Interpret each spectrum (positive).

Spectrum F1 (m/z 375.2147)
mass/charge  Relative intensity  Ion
81.0706  5  C6H9+
93.0705  4  C7H9+
95.0862  5  C7H11+
97.0654  5  C6H9O+
105.0704  5  C8H9+
107.0856  6  C8H11+
109.0653  4  C7H9O+
109.1015  10  C8H13+
119.0858  7  C9H11+
121.1016  5  C9H13+
131.0859  4  C10H11+
133.1014  5  C10H13+
145.1016  5  C11H13+
147.1171  5  C11H15+
151.0745  7
157.1016  4  C12H13+
159.0809  4  C11H11O+
159.1174  4  C12H15+
247.1315  5  C13H20NaO3+ (loss of C7H12O2)
357.1686  4
357.2071  10
375.2159  100  precursor
Interpretation: Ion C20H32NaO5+, likely [M+Na]+ of C20H32O5; structure open. Another ion of the same compound would help confirm this. (p = 0.78). tR 8.4 min.

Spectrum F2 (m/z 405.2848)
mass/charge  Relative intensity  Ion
81.0705  29  C6H9+
85.1017  14  C6H13+
93.0705  30  C7H9+
95.0498  16  C6H7O+
95.0860  42  C7H11+
105.0703  14  C8H9+
107.0859  28  C8H11+
109.1015  27  C8H13+
113.0967  20  C7H13O+
119.0853  21  C9H11+
121.1016  20  C9H13+
133.1013  18  C10H13+
139.1119  16  C9H15O+
145.1015  15  C11H13+
147.1171  17  C11H15+
155.1072  14  C9H15O2+
165.1270  29  C11H17O+
189.1279  13  C13H17O+
277.2163  100  C18H29O2+ (loss of C3H12O5)
295.2275  27  C18H31O3+ (loss of C3H10O4)
351.2534  17  C21H35O4+ (loss of 3 H2O)
369.2634  26  C21H37O5+ (loss of 2 H2O)
Interpretation: A weak lead: MG 18:1;O3, C21H40O7, [M+H]+. (p = 0.52). tR 8.4 min.

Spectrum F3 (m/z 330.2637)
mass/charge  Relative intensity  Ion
85.0290  100  C4H5O2+
85.0653  31  C5H9O+
95.0860  48  C7H11+
97.0653  52  C6H9O+
99.0445  52  C5H7O2+
101.0602  28  C5H9O2+
107.0859  38  C8H11+
109.1018  31  C8H13+
119.0856  24  C9H11+
121.1015  46  C9H13+
123.0806  60  C8H11O+
125.0963  22  C8H13O+
135.1169  20  C10H15+ (loss of C8H21NO4)
137.0963  34  C9H13O+ (loss of C9H23NO3)
159.1173  24  C12H15+ (loss of C6H21NO4)
249.1851  24  C16H25O2+ (loss of C2H11NO2)
263.1283  37
277.1804  32
281.1389  19
295.1546  25
295.1907  25
330.2647  59  precursor
Interpretation: Tentative composition C18H36NO4+. (p = 0.87). tR 8.4 min.

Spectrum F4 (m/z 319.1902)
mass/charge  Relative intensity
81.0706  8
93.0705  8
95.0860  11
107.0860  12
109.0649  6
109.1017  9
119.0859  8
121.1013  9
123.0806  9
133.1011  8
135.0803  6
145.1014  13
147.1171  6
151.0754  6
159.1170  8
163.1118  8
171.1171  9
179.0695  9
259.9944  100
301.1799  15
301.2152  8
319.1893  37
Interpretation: Composition C19H27O4+; not identified further. tR 8.4 min.

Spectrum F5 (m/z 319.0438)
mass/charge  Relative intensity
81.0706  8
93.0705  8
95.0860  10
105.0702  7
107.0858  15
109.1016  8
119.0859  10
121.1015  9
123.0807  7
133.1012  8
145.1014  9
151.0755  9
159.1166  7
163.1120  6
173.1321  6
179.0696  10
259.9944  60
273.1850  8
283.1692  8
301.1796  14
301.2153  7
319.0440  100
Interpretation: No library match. Candidate ion formulas, none certain: C15H16BrN2O+ 0.89. If right, neutral C15H15BrN2O, [M+H]+. Assuming C15H16BrN2O+: peaks explained: 163.1120 C11H15O+, 159.1166 C12H15+, 145.1014 C11H13+, 133.1012 C10H13+, 123.0807 C8H11O+, 121.1015 C9H13+, 119.0859 C9H11+, 109.1016 C8H13+, 107.0858 C8H11+, 105.0702 C8H9+, 95.0860 C7H11+, 93.0705 C7H9+, 81.0706 C6H9+. tR 8.4 min.

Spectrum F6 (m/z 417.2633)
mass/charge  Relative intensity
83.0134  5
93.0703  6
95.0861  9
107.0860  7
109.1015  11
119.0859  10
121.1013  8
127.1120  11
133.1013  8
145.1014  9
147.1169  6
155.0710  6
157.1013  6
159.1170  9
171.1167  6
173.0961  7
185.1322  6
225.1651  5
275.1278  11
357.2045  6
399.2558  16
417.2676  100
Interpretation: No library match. Formula: undetermined. Low-mass fragments fit 171.1167 C13H15+, 159.1170 C12H15+, 157.1013 C12H13+, 155.0710 C8H11O3+, 147.1169 C11H15+, 145.1014 C11H13+, 133.1013 C10H13+, 127.1120 C8H15O+, 121.1013 C9H13+, 119.0859 C9H11+, 109.1015 C8H13+, 107.0860 C8H11+, 95.0861 C7H11+, 93.0703 C7H9+. tR 8.5 min.

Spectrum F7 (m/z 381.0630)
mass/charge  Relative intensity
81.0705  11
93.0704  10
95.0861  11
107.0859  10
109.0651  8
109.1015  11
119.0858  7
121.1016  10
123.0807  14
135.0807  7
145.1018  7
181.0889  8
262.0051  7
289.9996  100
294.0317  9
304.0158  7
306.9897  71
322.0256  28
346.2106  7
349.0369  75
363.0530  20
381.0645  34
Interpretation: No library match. Formula: undetermined. Precursor loses H2O to 363.0530, CH4O to 349.0369, C3H9NO2 to 289.9996. Low-mass fragments fit 145.1018 C11H13+, 135.0807 C9H11O+, 123.0807 C8H11O+, 121.1016 C9H13+, 119.0858 C9H11+, 109.1015 C8H13+, 109.0651 C7H9O+, 107.0859 C8H11+, 95.0861 C7H11+, 93.0704 C7H9+, 81.0705 C6H9+. tR 8.6 min.

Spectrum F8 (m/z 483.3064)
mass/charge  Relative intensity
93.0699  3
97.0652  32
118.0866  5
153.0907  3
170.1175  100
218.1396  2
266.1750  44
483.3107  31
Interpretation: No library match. Candidate ion formulas, none certain: C25H43N2O7+ 0.71. Assuming C25H43N2O7+: assigned ions: 266.1750 C15H24NO3+, 170.1175 C9H16NO2+, 118.0866 C5H12NO2+, 97.0652 C6H9O+. tR 8.8 min.

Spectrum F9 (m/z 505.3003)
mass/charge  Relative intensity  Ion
81.0705  8  C6H9+
83.0497  17  C5H7O+
95.0860  10  C7H11+
101.0601  59  C5H9O2+
105.0697  6  C8H9+
107.0861  7  C8H11+
109.1011  7  C8H13+
111.0444  100  C6H7O2+
121.1012  6  C9H13+
129.0548  93  C6H9O3+
133.1013  9  C10H13+
135.0808  7  C9H11O+
147.0651  77  C6H11O4+
147.1172  7  C11H15+
179.1069  7  C11H15O2+
183.1022  23  C10H15O3+
201.1121  90  C10H17O4+
215.1274  61  C11H19O4+
287.1850  7  C15H27O5+
329.1574  7
415.2325  77  C21H35O8+ (loss of C4H10O2)
487.2845  10
Interpretation: Ion C25H45O10+, likely [M+H]+ of C25H44O10; structure open. (p = 0.83). tR 8.9 min.

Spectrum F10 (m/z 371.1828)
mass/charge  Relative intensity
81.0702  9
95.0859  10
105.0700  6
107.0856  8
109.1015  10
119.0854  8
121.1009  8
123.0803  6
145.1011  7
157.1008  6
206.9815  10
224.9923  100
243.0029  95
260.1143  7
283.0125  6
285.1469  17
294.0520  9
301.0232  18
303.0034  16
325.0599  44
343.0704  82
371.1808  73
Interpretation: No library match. Formula: undetermined. Low-mass fragments fit 145.1011 C11H13+, 123.0803 C8H11O+, 119.0854 C9H11+, 109.1015 C8H13+, 107.0856 C8H11+, 105.0700 C8H9+, 95.0859 C7H11+, 81.0702 C6H9+. tR 9.0 min.

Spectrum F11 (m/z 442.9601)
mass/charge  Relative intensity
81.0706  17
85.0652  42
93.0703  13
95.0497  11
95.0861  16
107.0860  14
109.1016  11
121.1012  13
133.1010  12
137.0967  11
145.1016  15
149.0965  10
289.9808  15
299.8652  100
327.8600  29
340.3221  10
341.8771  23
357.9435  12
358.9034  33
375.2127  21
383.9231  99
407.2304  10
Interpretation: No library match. Formula: undetermined. Low-mass fragments fit 149.0965 C10H13O+, 145.1016 C11H13+, 137.0967 C9H13O+, 133.1010 C10H13+, 121.1012 C9H13+, 109.1016 C8H13+, 107.0860 C8H11+, 95.0861 C7H11+, 95.0497 C6H7O+, 93.0703 C7H9+, 85.0652 C5H9O+. tR 9.1 min.

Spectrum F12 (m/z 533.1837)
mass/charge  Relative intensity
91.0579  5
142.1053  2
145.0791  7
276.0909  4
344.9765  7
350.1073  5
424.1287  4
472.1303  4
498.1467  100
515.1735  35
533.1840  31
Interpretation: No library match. Candidate ion formulas, none certain: C26H28F3N4O3S+ 0.12. Precursor loses H2O to 515.1735, H2O + NH3 to 498.1467. tR 9.1 min.

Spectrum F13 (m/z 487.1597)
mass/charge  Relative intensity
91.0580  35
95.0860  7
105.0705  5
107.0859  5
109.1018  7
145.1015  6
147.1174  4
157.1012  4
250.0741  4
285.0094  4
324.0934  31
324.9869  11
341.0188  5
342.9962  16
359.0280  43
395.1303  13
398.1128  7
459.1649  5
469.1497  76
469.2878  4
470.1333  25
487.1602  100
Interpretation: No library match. Candidate ion formulas, none certain: C17H31N2O12S+ 0.34; C22H32KN4O2S2+ 0.12. Precursor loses NH3 to 470.1333, H2O to 469.1497. Low-mass fragments fit 157.1012 C12H13+, 147.1174 C11H15+, 145.1015 C11H13+, 109.1018 C8H13+, 107.0859 C8H11+, 105.0705 C8H9+, 95.0860 C7H11+. tR 9.1 min.

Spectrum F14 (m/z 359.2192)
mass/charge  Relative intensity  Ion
81.0704  5  C6H9+
93.0704  4  C7H9+
95.0859  7  C7H11+
105.0705  7  C8H9+
107.0860  5  C8H11+
109.1015  12  C8H13+
119.0859  4  C9H11+
121.1013  5  C9H13+
123.1170  4  C9H15+
133.1010  6  C10H13+
141.1276  6  C9H17O+
145.1015  4  C11H13+
147.1173  4  C11H15+
159.1171  4  C12H15+
161.0960  4  C11H13O+ (loss of C9H19NaO3)
278.2200  4
288.2046  4
306.2151  9
324.2256  6
341.2107  5
342.2367  4
359.2201  100  precursor
Interpretation: Tentative composition C20H32NaO4+. (p = 0.87). tR 9.2 min.

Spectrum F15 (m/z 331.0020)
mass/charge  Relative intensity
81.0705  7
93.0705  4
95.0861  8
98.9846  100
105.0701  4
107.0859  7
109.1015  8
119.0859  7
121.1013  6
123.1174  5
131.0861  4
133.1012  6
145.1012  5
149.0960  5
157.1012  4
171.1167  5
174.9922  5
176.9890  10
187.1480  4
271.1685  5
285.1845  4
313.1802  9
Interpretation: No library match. Formula: undetermined. Low-mass fragments fit 121.1013 C9H13+, 119.0859 C9H11+, 109.1015 C8H13+, 107.0859 C8H11+, 95.0861 C7H11+, 81.0705 C6H9+. tR 9.3 min.

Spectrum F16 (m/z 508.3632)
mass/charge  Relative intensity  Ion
76.0400  25  C2H6NO2+
81.0704  9  C6H9+
95.0859  14  C7H11+
107.0858  11  C8H11+
109.1015  10  C8H13+
118.0866  28  C5H12NO2+
119.0861  12  C9H11+
145.1015  11  C11H13+
147.1170  9  C11H15+
158.0814  15  C7H12NO3+
159.1173  11  C12H15+
199.1476  15  C15H19+
200.1286  14  C10H18NO3+
209.1325  27  C16H17+
213.1641  19  C16H21+
227.1431  18  C16H19O+
227.1789  15  C17H23+
319.2416  50
337.2525  100
412.2846  21  C26H38NO3+ (loss of C3H12O3)
454.3320  89  C29H44NO3+ (loss of 3 H2O)
472.3418  11  C29H46NO4+ (loss of 2 H2O)
Interpretation: Composition C29H50NO6+; not identified further. (p = 1.00). tR 9.4 min.

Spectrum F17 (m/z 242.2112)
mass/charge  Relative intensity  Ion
79.0548  5  C6H7+ (loss of C8H21NO2)
81.0704  19  C6H9+ (loss of C8H19NO2)
82.0739  5
83.0861  10  C6H11+ (loss of C8H17NO2)
93.0705  13  C7H9+ (loss of C7H19NO2)
95.0860  31  C7H11+ (loss of C7H17NO2)
97.1018  6  C7H13+ (loss of C7H15NO2)
100.1124  5  C6H14N+ (loss of C8H14O2)
105.0703  7  C8H9+ (loss of C6H19NO2)
107.0858  10  C8H11+ (loss of C6H17NO2)
109.1015  19  C8H13+ (loss of C6H15NO2)
119.0856  10  C9H11+ (loss of C5H17NO2)
121.1017  6  C9H13+ (loss of C5H15NO2)
122.1047  5
133.1013  9  C10H13+ (loss of C4H15NO2)
147.1172  6  C11H15+ (loss of C3H13NO2)
149.1323  15  C11H17+ (loss of C3H11NO2)
175.1479  12  C13H19+ (loss of CH9NO2)
181.9734  5
210.1859  26  C13H24NO+ (loss of CH4O)
225.1850  12  C14H25O2+ (loss of NH3)
242.2114  100  precursor
Interpretation: Tentatively methyl (Z)-13-aminotridec-8-enoate, COC(=O)CCCCCCC=CCCCCN or a related isomer (C14H27NO2, [M+H]+). (p = 0.53). tR 9.4 min.
Structure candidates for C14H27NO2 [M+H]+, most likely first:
  methyl (Z)-13-aminotridec-8-enoate, COC(=O)CCCCCCC=CCCCCN 0.53
  not listed 0.47

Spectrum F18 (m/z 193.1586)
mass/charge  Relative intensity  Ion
81.0705  33  C6H9+ (loss of C7H12O)
91.0548  19  C7H7+ (loss of C6H14O)
93.0704  27  C7H9+ (loss of C6H12O)
95.0495  13  C6H7O+ (loss of C7H14)
95.0861  53  C7H11+ (loss of C6H10O)
105.0702  33  C8H9+ (loss of C5H12O)
107.0860  24  C8H11+ (loss of C5H10O)
109.0654  14  C7H9O+ (loss of C6H12)
109.1015  43  C8H13+ (loss of C5H8O)
119.0495  66
119.0857  42  C9H11+ (loss of C4H10O)
120.0528  100
121.1015  15  C9H13+ (loss of C4H8O)
123.1173  25  C9H15+ (loss of C4H6O)
133.1014  40  C10H13+ (loss of C3H8O)
135.0806  17  C9H11O+ (loss of C4H10)
135.1171  32  C10H15+ (loss of C3H6O)
147.1164  31  C11H15+ (loss of C2H6O)
175.0751  13
175.1116  12
175.1482  42  C13H19+ (loss of H2O)
193.1592  45  precursor
Interpretation: Composition C13H21O+; not identified further. Possibly formed in the source. (p = 1.00). tR 9.4 min.

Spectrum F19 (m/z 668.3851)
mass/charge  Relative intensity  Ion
81.0704  26  C6H9+
85.0290  14  C4H5O2+
91.0399  16  C3H7O3+
95.0860  34  C7H11+
97.0290  8  C5H5O2+
109.1016  16  C8H13+
119.0859  9  C9H11+
121.1017  16  C9H13+
123.1169  13  C9H15+
127.0392  14  C6H7O3+
133.1014  20  C10H13+
135.1167  17  C10H15+
137.1326  17  C10H17+
145.0496  10  C6H9O4+
147.1169  12  C11H15+
151.1483  14  C11H19+
161.1323  12  C12H17+
175.1482  9  C13H19+
217.1950  84  C16H25+
235.2056  100  C16H27O+
309.2429  26  C19H33O3+
327.2530  8  C19H35O4+
Interpretation: Tentative composition C31H58NO14+. tR 9.5 min.

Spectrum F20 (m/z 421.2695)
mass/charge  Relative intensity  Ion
81.0707  6  C6H9+
95.0860  11  C7H11+
96.0449  5  C5H6NO+
107.0860  8  C8H11+
109.0654  6  C7H9O+
109.1015  8  C8H13+
111.0444  5  C6H7O2+
119.0859  5  C9H11+
121.1015  7  C9H13+
123.0808  10  C8H11O+
123.1173  6  C9H15+
128.0708  100  C6H10NO2+
130.0865  19  C6H12NO2+
137.1326  19  C10H17+
140.0708  5  C7H10NO2+
147.1168  7  C11H15+
165.1274  40  C11H17O+
222.1124  5  C12H16NO3+ (loss of C11H21NO2)
274.1812  6  C17H24NO2+ (loss of C6H13NO3)
292.1909  32  C17H26NO3+ (loss of C6H11NO2)
294.2061  7  C17H28NO3+ (loss of C6H9NO2)
333.2395  5  C16H33N2O5+ (loss of C7H4)
Interpretation: Tentative composition C23H37N2O5+. (p = 0.53). tR 9.5 min.

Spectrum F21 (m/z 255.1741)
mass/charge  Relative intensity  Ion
81.0705  23  C6H9+ (loss of C12H14O)
88.0220  17
93.0705  20  C7H9+ (loss of C11H14O)
95.0860  47  C7H11+ (loss of C11H12O)
107.0859  27  C8H11+ (loss of C10H12O)
109.1016  41  C8H13+ (loss of C10H10O)
119.0859  21  C9H11+ (loss of C9H12O)
121.1015  37  C9H13+ (loss of C9H10O)
123.1170  18  C9H15+ (loss of C9H8O)
135.0806  16  C9H11O+ (loss of C9H12)
135.1169  27  C10H15+ (loss of C8H8O)
149.0962  30  C10H13O+ (loss of C8H10)
161.1326  30  C12H17+ (loss of C6H6O)
191.1795  33
195.1018  22
197.1326  47  C15H17+ (loss of C3H6O)
201.1638  22  C15H21+ (loss of C3H2O)
211.1483  15  C16H19+ (loss of C2H4O)
213.1637  27  C16H21+ (loss of C2H2O)
219.1742  23
237.1848  100
255.1761  93  precursor
Interpretation: Tentative composition C18H23O+. (p = 0.89). tR 9.5 min.

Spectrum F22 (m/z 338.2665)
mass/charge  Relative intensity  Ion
81.0705  11  C6H9+
93.0705  9  C7H9+
95.0860  17  C7H11+
105.0703  10  C8H9+
107.0861  17  C8H11+
109.1014  25  C8H13+
119.0860  12  C9H11+
121.1018  15  C9H13+
133.1014  13  C10H13+
147.1172  10  C11H15+ (loss of C7H22NNaO3)
149.0964  9  C10H13O+ (loss of C8H24NNaO2)
159.1169  13  C12H15+ (loss of C6H22NNaO3)
165.1270  9  C11H17O+ (loss of C7H20NNaO2)
173.1328  15  C13H17+ (loss of C5H20NNaO3)
275.2010  16
285.1850  22
303.1583  13
303.1956  26
320.2279  13
321.1686  12
321.2061  23
338.2678  100  precursor
Interpretation: Composition C18H37NNaO3+; not identified further. Another ion of the same compound would help confirm this. (p = 0.95). tR 9.5 min.

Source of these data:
Source given for the study: environmental samples
Mass spectrometer: Q Exactive
Sample: setting: nearshore; method: C18 reverse phase, Q Exactive; material: seawater dissolved organic matter; extract: solid phase extraction (PPL), methanol elution; depth (m): 15
Project: DOM samples from Aruba 2019
MassIVE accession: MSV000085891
